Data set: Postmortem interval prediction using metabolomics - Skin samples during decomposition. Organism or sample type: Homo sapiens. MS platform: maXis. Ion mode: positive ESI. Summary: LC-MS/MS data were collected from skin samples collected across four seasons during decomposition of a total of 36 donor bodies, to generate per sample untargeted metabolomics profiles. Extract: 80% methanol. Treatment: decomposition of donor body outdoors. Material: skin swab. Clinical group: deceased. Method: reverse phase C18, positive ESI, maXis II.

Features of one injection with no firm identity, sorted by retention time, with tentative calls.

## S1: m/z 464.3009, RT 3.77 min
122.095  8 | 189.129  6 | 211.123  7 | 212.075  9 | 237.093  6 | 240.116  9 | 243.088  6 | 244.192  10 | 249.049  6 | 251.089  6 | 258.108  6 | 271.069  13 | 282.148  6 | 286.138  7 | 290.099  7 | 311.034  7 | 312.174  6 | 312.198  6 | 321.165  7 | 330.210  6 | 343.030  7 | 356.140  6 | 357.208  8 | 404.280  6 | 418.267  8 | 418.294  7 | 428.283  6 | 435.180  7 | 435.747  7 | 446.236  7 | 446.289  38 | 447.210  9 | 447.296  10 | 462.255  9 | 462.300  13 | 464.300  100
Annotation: Mass differences fit H2O to 446.289, 2 H2O to 428.283, CH2O2 to 418.294, C2H4O2 to 404.280.

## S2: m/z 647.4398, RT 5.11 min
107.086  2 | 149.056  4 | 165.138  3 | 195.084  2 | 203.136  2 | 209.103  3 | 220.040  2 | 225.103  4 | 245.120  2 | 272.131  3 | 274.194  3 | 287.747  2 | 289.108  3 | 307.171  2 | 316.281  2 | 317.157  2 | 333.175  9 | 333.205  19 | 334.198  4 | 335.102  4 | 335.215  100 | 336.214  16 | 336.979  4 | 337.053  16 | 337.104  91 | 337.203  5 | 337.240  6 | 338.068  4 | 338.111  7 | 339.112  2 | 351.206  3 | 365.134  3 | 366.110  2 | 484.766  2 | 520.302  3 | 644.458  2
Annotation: Tentative composition C36H64NaO8+. A better scan would help confirm this.

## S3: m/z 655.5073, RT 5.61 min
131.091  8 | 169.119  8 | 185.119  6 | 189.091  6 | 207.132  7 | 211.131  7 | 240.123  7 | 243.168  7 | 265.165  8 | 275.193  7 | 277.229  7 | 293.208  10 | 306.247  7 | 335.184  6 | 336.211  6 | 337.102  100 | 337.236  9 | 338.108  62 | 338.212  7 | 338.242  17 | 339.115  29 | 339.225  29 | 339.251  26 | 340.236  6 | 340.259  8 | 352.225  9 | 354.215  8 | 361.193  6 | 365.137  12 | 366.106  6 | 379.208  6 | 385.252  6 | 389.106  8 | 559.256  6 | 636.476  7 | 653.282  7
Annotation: Tentative composition C36H72NaO8+. Another ion of the same compound would help confirm this.

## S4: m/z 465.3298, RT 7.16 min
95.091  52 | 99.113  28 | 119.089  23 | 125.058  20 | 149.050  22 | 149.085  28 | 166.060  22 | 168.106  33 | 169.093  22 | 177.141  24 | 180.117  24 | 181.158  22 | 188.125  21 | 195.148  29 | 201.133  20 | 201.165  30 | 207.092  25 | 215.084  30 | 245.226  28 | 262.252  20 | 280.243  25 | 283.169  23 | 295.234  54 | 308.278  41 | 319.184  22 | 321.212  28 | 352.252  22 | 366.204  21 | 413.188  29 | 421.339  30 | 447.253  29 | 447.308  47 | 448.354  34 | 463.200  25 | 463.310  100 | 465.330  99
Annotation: Mass differences fit CO2 to 421.339, C8H13NO5 to 262.252.

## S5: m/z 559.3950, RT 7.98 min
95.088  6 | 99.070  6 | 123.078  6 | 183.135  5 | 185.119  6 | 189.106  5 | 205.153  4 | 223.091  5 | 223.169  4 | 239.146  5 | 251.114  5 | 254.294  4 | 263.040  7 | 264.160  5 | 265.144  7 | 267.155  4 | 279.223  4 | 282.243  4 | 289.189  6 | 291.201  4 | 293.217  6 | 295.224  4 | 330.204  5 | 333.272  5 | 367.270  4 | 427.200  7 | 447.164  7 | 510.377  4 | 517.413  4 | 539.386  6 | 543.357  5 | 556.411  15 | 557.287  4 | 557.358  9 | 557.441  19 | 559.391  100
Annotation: Mass differences fit HF to 539.386.

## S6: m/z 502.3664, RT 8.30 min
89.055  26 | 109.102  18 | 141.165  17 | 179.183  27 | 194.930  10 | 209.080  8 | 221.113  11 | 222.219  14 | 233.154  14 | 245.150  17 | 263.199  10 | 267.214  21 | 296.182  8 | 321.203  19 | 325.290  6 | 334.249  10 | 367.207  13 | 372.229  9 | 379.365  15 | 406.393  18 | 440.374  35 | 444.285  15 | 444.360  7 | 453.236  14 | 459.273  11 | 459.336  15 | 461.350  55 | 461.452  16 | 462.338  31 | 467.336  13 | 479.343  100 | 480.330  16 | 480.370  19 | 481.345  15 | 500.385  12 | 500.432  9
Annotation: Fragments with one fitting formula: 141.165 C10H21+, 109.102 C8H13+.
